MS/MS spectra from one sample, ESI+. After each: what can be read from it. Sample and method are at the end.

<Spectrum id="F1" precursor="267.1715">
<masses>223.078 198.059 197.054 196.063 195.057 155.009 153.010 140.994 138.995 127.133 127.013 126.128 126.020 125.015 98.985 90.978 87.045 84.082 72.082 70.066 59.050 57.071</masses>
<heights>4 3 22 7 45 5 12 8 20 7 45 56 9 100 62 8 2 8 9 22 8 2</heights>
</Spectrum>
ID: Small ions: 126.128 C8H16N+, 84.082 C5H10N+, 72.082 C4H10N+, 70.066 C4H8N+, 59.050 C3H7O+. Commonly read as 70.066 (proline immonium), though other structures fit. Retention time: 6.9 min.

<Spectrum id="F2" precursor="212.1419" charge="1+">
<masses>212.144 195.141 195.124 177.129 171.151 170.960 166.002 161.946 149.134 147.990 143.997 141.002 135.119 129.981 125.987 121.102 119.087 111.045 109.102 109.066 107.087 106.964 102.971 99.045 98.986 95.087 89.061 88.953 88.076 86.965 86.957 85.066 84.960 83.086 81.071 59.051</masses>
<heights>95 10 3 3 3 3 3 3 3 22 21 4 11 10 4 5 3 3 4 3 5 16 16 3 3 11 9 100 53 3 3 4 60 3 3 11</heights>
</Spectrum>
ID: Small ions: 107.087 C8H11+, 95.087 C7H11+, 89.061 C4H9O2+, 88.076 C4H10NO+, 59.051 C3H7O+. Retention time: 6.9 min.

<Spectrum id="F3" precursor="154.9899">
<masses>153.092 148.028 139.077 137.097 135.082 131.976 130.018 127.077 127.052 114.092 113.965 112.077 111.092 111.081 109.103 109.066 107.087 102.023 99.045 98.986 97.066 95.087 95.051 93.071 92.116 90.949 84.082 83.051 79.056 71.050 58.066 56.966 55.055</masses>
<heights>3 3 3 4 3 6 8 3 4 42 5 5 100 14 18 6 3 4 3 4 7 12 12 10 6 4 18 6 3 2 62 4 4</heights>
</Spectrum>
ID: No annotation. Retention time: 6.8 min.

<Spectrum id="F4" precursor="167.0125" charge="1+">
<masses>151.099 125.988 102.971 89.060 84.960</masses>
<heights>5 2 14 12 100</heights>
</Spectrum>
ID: Likely inorganic or metal-containing ion. Retention time: 6.9 min.

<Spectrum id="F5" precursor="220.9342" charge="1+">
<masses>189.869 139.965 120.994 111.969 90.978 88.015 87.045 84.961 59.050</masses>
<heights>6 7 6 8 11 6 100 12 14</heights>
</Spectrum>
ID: Unknown. Retention time: 6.9 min.

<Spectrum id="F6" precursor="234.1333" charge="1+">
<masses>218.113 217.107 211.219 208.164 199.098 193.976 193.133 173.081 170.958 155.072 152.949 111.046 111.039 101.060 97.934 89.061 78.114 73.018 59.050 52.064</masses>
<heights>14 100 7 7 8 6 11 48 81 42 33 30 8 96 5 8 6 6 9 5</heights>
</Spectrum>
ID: Losses from the precursor: NH3 to 217.107. Peaks explained: 217.107 C10H17O5+, 173.081 C8H13O4+, 101.060 C5H9O2+. Tentatively Lactone G (AA-DEG), O=C1CCCCC(=O)OCCOCCO1 (C10H16O5, [M+NH4]+). Retention time: 6.9 min.
Chance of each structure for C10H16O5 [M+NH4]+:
Lactone G (AA-DEG), O=C1CCCCC(=O)OCCOCCO1: 0.63
none of these: 0.37

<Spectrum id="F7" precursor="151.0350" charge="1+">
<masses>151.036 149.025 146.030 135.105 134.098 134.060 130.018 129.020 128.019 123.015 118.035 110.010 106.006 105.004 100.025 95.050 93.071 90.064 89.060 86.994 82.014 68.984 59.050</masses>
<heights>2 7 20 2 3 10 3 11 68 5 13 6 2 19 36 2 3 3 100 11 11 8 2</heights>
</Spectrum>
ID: Reads as magnesium adduct ion (MgC5H7N2O2+). A better scan would help confirm this. Retention time: 6.9 min.

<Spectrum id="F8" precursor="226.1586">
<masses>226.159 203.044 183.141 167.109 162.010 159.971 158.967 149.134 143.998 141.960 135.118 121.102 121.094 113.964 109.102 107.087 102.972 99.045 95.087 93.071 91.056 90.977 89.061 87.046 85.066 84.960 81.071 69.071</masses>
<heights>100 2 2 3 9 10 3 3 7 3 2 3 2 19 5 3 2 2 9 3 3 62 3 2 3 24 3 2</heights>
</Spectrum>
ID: Best ion formula, uncertain: C14H21NNa+. This ion alone may not settle the call. Much of the strong signal is not assigned to this ion. Retention time: 7.0 min.

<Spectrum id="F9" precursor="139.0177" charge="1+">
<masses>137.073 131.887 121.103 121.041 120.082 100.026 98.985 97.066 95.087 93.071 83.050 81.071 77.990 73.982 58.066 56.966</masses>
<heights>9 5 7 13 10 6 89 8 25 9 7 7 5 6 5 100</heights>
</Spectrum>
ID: Reads as calcium adduct ion (CaC4H7N2O+). A better scan would help confirm this. Retention time: 6.9 min.

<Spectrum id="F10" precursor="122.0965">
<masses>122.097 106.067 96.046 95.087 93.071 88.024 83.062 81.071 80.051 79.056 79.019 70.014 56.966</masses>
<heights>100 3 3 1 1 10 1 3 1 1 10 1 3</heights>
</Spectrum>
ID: Losses from the precursor: HCN to 95.087. Fragment formulas: 106.067 C7H8N+, 95.087 C7H11+, 81.071 C6H9+, 79.056 C6H7+. Likely formula C8H11N ([M+H]+, ion C8H12N+). Retention time: 6.9 min.

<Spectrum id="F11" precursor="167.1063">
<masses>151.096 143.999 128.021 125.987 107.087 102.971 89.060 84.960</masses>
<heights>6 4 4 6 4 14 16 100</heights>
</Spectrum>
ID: Losses from the precursor: C6H6 to 89.060. Best ion formula, uncertain: C10H15O2+. May be an in-source fragment. Much of the strong signal is not assigned to this ion. Retention time: 6.8 min.

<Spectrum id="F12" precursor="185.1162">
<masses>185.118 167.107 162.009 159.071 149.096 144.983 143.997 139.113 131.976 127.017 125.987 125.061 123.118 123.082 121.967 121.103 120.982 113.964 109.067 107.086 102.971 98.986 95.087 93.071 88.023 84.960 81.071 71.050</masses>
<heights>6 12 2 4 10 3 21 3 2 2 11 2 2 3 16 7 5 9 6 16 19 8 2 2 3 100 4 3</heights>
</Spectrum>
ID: Losses from the precursor: H2O to 167.107. Small ions: 109.067 C7H9O+, 107.086 C8H11+. Retention time: 7.0 min.

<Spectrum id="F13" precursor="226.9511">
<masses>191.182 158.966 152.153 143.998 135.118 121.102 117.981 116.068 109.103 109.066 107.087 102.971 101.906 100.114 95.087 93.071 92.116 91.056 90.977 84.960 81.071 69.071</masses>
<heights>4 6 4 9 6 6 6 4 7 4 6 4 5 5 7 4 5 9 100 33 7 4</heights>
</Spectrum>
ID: Likely inorganic or metal-containing ion. Retention time: 6.9 min.

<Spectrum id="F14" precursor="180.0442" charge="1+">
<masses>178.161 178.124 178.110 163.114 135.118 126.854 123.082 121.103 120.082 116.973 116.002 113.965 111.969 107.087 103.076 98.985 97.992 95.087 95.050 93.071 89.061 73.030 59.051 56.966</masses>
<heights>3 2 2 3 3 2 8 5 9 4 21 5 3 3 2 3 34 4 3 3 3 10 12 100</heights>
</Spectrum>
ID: Reads as calcium adduct ion (CaC6H10N3O+). Retention time: 6.9 min.

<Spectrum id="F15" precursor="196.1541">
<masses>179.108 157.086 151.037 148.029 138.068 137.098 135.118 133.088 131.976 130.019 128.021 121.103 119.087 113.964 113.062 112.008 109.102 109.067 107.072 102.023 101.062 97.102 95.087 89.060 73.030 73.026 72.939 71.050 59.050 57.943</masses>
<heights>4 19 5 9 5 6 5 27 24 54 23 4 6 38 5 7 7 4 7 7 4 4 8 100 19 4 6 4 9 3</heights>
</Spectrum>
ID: Peaks explained: 133.088 C6H13O3+, 107.072 C4H11O3+, 95.087 C7H11+, 89.060 C4H9O2+, 73.030 C3H5O2+, 59.050 C3H7O+. Likely formula C8H18O4 ([M+NH4]+, ion C8H22NO4+). Retention time: 6.9 min.

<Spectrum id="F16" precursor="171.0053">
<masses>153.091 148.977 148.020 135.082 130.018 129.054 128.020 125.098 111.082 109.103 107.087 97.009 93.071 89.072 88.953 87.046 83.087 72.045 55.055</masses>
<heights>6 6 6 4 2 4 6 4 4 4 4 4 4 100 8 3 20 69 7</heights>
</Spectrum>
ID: Unknown. Retention time: 6.9 min.

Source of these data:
Species named by the depositors: Law enforcement seizures, Powder
Study design: Forty-two seized new psychoactive substance powders were dissolved in methanol and analysed by LC-HRMS to test spectrum-based screening against a crowd-sourced consensus fragment library. Each sample is a different compound, so there are no experimental groups to compare.
Material: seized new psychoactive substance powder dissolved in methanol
Extract: methanol
Project: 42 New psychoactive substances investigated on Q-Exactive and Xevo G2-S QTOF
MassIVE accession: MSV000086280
